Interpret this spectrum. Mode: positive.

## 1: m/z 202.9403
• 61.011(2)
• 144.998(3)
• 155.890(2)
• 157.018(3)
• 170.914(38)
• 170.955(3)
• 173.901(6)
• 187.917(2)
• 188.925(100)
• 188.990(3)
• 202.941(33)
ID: Reads as inorganic or metal-containing ion. Elutes at 1523 s.

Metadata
Mass spectrometer: Q Exactive HF
Study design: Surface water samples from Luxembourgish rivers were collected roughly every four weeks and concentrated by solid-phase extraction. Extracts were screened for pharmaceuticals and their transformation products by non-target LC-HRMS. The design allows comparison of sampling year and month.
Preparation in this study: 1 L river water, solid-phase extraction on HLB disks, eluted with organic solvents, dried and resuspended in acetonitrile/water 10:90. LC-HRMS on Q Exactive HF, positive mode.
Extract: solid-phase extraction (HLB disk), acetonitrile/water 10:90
Method: LC-HRMS Q Exactive HF, positive mode
Setting: river, Luxembourg monitoring
Material: river surface water
Dataset: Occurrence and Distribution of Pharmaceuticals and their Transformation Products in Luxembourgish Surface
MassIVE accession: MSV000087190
